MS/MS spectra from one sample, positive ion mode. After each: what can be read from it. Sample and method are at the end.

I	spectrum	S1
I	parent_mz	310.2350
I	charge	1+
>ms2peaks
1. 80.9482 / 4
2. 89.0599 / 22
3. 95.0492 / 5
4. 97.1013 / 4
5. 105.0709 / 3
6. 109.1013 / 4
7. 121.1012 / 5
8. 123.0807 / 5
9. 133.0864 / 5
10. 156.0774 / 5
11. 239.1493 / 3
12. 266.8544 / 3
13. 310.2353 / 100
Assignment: Low-mass fragments fit 133.0864 C6H13O3+, 109.1013 C8H13+, 105.0709 C8H9+, 97.1013 C7H13+, 89.0599 C4H9O2+. Often a marker: 133.0864 (polyethylene glycol unit), 89.0599 (polyethylene glycol unit); isomers are possible. Observed at 1.9 min.

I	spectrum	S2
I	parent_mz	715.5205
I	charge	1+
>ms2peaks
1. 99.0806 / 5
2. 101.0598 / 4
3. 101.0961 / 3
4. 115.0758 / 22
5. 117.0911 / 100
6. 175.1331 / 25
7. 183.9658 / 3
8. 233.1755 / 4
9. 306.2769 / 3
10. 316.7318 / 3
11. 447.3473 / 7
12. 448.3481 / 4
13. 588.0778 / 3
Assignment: Tentatively PPG (12), CC(O)COC(C)COC(C)COC(C)COC(C)COC(C)COC(C)COC(C)COC(C)COC(C)COC(C)COC(C)CO (C36H74O13, [M+H]+). Class: Organooxygen compounds. Confidence 0.68. Observed at 2.1 min.
Annotated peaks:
m/z 99.0806 C6H11O+
m/z 115.0758 C6H11O2+
m/z 117.0911 C6H13O2+
m/z 175.1331 C9H19O3+
m/z 233.1755 C12H25O4+
Ranked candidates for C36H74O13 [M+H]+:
PPG (12), CC(O)COC(C)COC(C)COC(C)COC(C)COC(C)COC(C)COC(C)COC(C)COC(C)COC(C)COC(C)CO 0.68
something else 0.32

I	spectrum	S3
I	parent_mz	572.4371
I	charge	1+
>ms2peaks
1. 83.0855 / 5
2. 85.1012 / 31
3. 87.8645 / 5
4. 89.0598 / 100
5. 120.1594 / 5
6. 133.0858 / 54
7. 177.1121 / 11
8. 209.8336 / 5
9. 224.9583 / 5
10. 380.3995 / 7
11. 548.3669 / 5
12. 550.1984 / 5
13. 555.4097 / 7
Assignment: [M+NH4]+ of C28H58O10; a weak lead is CCCCCCCCCCOCCOCCOCCOCCOCCOCCOCCOCCOCCO or something close to it. Class: Organooxygen compounds. Confidence 0.52. Observed at 2.2 min.
Annotated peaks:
m/z 83.0855 C6H11+
m/z 85.1012 C6H13+
m/z 89.0598 C4H9O2+
m/z 133.0858 C6H13O3+
m/z 177.1121 C8H17O4+
m/z 555.4097 C28H59O10+ loss of NH3
Ranked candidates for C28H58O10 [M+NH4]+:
CCCCCCCCCCOCCOCCOCCOCCOCCOCCOCCOCCOCCO 0.31
CC(C)CCCCCCCOCCOCCOCCOCCOCCOCCOCCOCCOCCO 0.04
something else 0.65

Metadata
Acquired on: Q Exactive
Method: C18 UHPLC, Q Exactive, positive mode
Run type: blank
Title: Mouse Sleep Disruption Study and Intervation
